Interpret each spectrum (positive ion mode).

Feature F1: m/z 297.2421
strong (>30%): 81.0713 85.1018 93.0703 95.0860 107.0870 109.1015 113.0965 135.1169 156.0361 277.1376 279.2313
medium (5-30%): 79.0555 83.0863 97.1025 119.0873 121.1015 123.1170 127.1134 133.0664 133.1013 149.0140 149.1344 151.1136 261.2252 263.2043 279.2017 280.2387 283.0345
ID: Ion formula C18H33O3+; adduct and structure open. RT 5.1 min.

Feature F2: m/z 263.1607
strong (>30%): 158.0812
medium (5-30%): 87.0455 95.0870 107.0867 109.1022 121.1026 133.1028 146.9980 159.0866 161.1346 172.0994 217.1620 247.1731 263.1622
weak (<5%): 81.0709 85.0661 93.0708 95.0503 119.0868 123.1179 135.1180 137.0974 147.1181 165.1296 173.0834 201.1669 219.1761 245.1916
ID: Tentative composition C11H23N2O5+. This scan alone may not settle the call. Estimated probability 0.78. RT 5.0 min.
Fragment ions: m/z 81.0709 C6H9+; m/z 93.0708 C7H9+; m/z 95.0503 C6H7O+; m/z 107.0867 C8H11+; m/z 109.1022 C8H13+; m/z 123.1179 C9H15+; m/z 158.0812 C7H12NO3+; m/z 172.0994 C11H12N2+•; m/z 263.1622 C11H23N2O5+ precursor

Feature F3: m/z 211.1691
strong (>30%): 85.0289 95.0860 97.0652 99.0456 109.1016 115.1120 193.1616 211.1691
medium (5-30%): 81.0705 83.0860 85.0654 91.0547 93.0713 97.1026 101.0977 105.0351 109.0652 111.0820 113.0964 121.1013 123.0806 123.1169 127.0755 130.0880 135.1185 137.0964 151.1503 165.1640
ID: Ion C13H23O2+, likely [M+H]+ of C13H22O2; structure open. Estimated probability 0.81. RT 5.1 min.
Fragment ions: m/z 81.0705 C6H9+; m/z 83.0860 C6H11+; m/z 85.0289 C4H5O2+; m/z 85.0654 C5H9O+; m/z 91.0547 C7H7+; m/z 95.0860 C7H11+; m/z 97.0652 C6H9O+; m/z 109.0652 C7H9O+; m/z 109.1016 C8H13+; m/z 113.0964 C7H13O+; m/z 115.1120 C7H15O+; m/z 121.1013 C9H13+; m/z 123.0806 C8H11O+; m/z 123.1169 C9H15+; m/z 127.0755 C7H11O2+; m/z 137.0964 C9H13O+; m/z 165.1640 C12H21+; m/z 211.1691 C13H23O2+ precursor

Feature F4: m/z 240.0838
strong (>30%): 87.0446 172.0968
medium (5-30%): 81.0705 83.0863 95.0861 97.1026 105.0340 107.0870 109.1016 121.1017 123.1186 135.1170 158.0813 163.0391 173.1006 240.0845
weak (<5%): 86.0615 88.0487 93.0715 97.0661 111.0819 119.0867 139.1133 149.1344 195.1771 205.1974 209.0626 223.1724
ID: Ion C9H15NNaO5+, likely [M+Na]+ of C9H15NO5; structure open. Class: Carboxylic acids and derivatives. Another ion of the same compound would help confirm this. Estimated probability 0.84. RT 5.0 min.
Fragment ions: m/z 81.0705 C6H9+; m/z 83.0863 C6H11+; m/z 87.0446 C4H7O2+; m/z 95.0861 C7H11+; m/z 105.0340 C7H5O+; m/z 109.1016 C8H13+; m/z 158.0813 C7H12NO3+; m/z 163.0391 C9H7O3+; m/z 172.0968 C8H14NO3+; m/z 240.0845 C9H15NNaO5+ precursor

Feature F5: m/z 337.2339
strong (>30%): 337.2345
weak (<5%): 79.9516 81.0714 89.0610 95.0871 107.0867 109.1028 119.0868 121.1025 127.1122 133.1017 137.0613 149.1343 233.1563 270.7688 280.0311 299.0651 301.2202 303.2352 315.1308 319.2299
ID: Tentative composition C18H34NaO4+. This scan alone may not settle the call. RT 5.1 min.

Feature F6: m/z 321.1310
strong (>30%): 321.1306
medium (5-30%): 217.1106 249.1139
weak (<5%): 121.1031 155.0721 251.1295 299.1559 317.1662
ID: Tentative composition C15H22NaO6+. This scan alone may not settle the call. Estimated probability 0.69. RT 4.9 min.
Fragment ions: m/z 249.1139 C14H17O4+; m/z 251.1295 C14H19O4+; m/z 321.1306 C15H22NaO6+ precursor

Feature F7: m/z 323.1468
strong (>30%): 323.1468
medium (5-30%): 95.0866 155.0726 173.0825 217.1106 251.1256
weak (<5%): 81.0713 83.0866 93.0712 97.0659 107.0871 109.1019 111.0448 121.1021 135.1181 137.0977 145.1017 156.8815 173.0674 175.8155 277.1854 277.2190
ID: Small ions: 145.1017 C11H13+, 121.1021 C9H13+, 111.0448 C6H7O2+, 109.1019 C8H13+, 95.0866 C7H11+, 83.0866 C6H11+. No confident formula. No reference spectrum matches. RT 5.0 min.

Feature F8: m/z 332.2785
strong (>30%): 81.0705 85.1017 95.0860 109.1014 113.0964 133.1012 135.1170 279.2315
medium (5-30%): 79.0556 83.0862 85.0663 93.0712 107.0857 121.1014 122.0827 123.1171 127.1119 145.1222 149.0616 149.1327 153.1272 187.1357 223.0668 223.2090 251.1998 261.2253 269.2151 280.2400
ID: Ion C18H38NO4+, likely [M+NH4]+ of C18H34O4; structure open. Estimated probability 0.75. RT 5.1 min.
Fragment ions: m/z 81.0705 C6H9+; m/z 83.0862 C6H11+; m/z 85.1017 C6H13+; m/z 95.0860 C7H11+; m/z 107.0857 C8H11+; m/z 109.1014 C8H13+; m/z 113.0964 C7H13O+; m/z 121.1014 C9H13+; m/z 123.1171 C9H15+; m/z 127.1119 C8H15O+; m/z 133.1012 C10H13+; m/z 135.1170 C10H15+; m/z 145.1222 C8H17O2+; m/z 149.1327 C11H17+; m/z 153.1272 C10H17O+; m/z 279.2315 C18H31O2+

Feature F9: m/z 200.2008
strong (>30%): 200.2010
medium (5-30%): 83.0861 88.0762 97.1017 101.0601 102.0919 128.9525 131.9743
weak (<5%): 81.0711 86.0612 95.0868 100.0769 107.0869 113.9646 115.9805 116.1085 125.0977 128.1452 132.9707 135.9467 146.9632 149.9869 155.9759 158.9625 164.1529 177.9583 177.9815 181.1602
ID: Ion C12H26NO+, likely [M+H]+ of C12H25NO; structure open. RT 5.1 min.

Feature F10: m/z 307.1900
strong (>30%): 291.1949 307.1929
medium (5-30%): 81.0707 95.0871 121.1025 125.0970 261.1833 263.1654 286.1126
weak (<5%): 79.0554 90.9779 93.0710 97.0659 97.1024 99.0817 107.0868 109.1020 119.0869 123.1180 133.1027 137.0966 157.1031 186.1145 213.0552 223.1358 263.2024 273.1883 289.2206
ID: Tentative composition C18H27O4+. RT 5.0 min.

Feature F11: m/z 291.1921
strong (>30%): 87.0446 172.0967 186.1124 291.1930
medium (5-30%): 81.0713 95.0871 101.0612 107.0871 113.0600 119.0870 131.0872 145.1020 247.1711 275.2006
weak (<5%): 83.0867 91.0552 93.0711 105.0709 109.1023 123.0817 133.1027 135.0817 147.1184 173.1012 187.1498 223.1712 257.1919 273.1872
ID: Small ions: 113.0600 C6H9O2+, 91.0552 C7H7+, 87.0446 C4H7O2+. Tentative formulas, best first: C13H27N2O5+ 0.09. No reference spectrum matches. RT 5.1 min.

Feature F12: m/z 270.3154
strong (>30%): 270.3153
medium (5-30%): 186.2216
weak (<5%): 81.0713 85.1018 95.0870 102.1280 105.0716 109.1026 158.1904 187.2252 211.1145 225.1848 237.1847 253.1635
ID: Ion formula C18H40N+; adduct and structure open. This scan alone may not settle the call. Estimated probability 0.97. RT 4.9 min.
Fragment ions: m/z 85.1018 C6H13+; m/z 102.1280 C6H16N+; m/z 158.1904 C10H24N+; m/z 186.2216 C12H28N+; m/z 270.3153 C18H40N+ precursor

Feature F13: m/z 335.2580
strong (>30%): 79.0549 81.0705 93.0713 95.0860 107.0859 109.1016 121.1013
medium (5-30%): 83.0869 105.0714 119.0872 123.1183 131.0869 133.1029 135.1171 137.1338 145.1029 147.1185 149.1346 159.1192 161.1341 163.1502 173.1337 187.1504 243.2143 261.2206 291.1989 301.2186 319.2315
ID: Tentative formulas, best first: C21H35O3+ 0.91. Assuming C21H35O3+: peaks explained: 301.2186 C20H29O2+, 261.2206 C18H29O+, 173.1337 C13H17+, 137.1338 C10H17+, 135.1171 C10H15+, 121.1013 C9H13+, 109.1016 C8H13+, 107.0859 C8H11+, 95.0860 C7H11+, 81.0705 C6H9+, 79.0549 C6H7+. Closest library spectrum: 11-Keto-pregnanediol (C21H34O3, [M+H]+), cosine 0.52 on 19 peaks; too weak to name it. RT 5.1 min.

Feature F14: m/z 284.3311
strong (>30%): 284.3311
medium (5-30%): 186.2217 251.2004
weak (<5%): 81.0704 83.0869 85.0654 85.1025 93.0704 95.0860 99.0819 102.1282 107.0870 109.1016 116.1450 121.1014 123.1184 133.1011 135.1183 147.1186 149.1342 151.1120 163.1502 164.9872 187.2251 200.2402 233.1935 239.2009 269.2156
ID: Tentative composition C19H42N+. Class: Organonitrogen compounds. Estimated probability 0.77. RT 5.1 min.
Fragment ions: m/z 102.1282 C6H16N+; m/z 186.2217 C12H28N+; m/z 284.3311 C19H42N+ precursor

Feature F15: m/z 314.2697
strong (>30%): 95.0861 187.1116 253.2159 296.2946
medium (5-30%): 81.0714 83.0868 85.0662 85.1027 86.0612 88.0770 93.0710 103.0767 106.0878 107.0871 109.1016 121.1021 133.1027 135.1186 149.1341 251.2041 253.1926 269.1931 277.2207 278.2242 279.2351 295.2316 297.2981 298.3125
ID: Small ions: 109.1016 C8H13+, 95.0861 C7H11+. No confident formula. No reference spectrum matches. RT 5.2 min.

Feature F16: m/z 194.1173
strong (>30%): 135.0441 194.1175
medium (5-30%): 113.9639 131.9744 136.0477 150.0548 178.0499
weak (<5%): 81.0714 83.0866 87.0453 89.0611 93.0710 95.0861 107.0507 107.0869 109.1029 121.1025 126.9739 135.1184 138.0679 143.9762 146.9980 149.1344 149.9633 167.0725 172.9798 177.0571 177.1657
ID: Ion C11H16NO2+, likely [M+H]+ of C11H15NO2; structure open. This scan alone may not settle the call. Estimated probability 0.80. RT 5.1 min.
Fragment ions: m/z 95.0861 C7H11+; m/z 135.0441 C8H7O2+; m/z 150.0548 C8H8NO2+; m/z 194.1175 C11H16NO2+ precursor

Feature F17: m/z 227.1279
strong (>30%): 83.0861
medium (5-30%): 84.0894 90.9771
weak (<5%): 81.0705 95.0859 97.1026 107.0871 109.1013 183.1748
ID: Ion C12H19O4+, likely [M+H]+ of C12H18O4; structure open. This scan alone may not settle the call. Estimated probability 0.91. RT 5.0 min.
Fragment ions: m/z 83.0861 C6H11+; m/z 95.0859 C7H11+

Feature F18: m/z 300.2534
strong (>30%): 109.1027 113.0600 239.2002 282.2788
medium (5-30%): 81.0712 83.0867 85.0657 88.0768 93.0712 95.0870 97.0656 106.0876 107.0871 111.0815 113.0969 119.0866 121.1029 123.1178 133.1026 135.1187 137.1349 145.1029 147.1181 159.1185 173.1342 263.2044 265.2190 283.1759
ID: Ion formula C17H34NO3+; adduct and structure open. RT 5.0 min.

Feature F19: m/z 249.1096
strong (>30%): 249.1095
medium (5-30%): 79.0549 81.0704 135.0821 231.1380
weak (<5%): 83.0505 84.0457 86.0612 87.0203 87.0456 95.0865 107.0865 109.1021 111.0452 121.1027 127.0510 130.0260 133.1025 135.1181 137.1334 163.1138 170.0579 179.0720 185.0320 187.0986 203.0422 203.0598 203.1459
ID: Tentative composition C12H18NaO4+. Estimated probability 0.56. RT 4.9 min.
Fragment ions: m/z 79.0549 C6H7+; m/z 81.0704 C6H9+; m/z 95.0865 C7H11+; m/z 107.0865 C8H11+; m/z 109.1021 C8H13+; m/z 111.0452 C6H7O2+; m/z 133.1025 C10H13+; m/z 135.1181 C10H15+; m/z 137.1334 C10H17+; m/z 170.0579 C8H10O4+•; m/z 249.1095 C12H18NaO4+ precursor

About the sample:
Species: Zea mays
Acquired on: Q-Exactive
Study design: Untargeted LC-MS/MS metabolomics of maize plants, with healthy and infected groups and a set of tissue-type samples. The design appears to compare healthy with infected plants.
Method: Q-Exactive LC-MS/MS
Project: 3D-Maize I
Keywords: Maize, Metabolomics, LC-MS/MS
